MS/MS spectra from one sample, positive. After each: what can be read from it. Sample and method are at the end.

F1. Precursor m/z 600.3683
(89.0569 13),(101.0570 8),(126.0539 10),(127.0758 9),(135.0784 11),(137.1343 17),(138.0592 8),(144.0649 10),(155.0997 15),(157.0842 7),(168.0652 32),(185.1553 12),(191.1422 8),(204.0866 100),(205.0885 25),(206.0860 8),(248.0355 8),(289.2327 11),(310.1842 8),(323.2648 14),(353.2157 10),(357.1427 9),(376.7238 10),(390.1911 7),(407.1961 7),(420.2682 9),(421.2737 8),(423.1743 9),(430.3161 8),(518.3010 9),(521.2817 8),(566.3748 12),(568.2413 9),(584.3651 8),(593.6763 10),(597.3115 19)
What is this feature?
Small ions: 168.0652 C8H10NO3+, 144.0649 C6H10NO3+. Retention 5.4 min.

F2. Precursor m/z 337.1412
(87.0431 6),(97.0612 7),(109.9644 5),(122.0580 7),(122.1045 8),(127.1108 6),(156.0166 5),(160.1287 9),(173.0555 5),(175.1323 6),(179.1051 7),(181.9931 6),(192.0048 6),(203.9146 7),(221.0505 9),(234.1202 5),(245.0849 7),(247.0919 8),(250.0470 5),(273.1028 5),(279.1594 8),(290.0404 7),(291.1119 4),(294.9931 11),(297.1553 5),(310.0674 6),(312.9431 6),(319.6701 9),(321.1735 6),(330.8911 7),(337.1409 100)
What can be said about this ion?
Ion formula probably C19H22NaO4+. Another ion of the same compound would help confirm this. Retention 3.9 min.

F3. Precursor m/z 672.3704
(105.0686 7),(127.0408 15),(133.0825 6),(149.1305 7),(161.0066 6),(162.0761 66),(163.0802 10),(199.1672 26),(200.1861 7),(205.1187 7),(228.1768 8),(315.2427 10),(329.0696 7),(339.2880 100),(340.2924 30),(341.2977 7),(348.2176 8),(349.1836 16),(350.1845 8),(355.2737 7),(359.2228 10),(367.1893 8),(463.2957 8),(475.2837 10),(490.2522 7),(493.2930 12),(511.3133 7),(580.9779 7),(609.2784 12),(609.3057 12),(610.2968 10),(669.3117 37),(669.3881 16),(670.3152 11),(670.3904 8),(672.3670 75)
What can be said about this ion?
Small ions: 162.0761 C6H12NO4+. Retention 5.7 min.

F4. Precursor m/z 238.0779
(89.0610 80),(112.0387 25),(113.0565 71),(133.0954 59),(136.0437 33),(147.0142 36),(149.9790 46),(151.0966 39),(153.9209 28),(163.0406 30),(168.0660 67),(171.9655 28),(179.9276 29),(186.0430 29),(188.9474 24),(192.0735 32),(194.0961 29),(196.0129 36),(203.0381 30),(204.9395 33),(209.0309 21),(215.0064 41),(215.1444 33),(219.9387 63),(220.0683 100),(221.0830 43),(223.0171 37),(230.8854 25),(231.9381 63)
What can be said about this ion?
Mass differences fit C3H9NO2 to 147.0142. Small ions: 112.0387 C5H6NO2+. Retention 0.6 min.

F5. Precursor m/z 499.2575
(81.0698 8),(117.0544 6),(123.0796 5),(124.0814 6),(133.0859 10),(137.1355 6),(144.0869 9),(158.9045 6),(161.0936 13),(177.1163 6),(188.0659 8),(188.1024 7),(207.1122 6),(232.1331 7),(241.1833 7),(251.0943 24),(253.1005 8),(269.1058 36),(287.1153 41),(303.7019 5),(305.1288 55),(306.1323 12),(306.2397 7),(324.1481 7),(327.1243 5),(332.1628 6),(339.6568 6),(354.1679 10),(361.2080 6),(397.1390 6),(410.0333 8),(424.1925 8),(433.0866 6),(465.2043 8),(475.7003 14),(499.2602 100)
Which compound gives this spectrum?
Small ions: 133.0859 C6H13O3+, 117.0544 C5H9O3+, 81.0698 C6H9+. Possible markers: 133.0859 (polyethylene glycol unit). Retention 4.2 min.

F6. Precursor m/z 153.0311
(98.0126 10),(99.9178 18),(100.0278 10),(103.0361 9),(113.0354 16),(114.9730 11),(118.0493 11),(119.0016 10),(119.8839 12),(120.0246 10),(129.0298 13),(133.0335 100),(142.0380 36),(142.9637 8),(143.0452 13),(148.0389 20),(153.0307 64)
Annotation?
No annotation. Retention 2.0 min.

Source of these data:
Organism: Homo sapiens
Instrument: maXis
Preparation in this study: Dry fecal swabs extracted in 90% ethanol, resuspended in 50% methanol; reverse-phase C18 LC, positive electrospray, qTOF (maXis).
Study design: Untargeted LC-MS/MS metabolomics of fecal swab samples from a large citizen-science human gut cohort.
Material: feces
Extract: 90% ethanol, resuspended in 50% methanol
Clinical group: unhealthy (not otherwise specified)
Dataset: AmericanGut3K dataset
Tags: Fecal
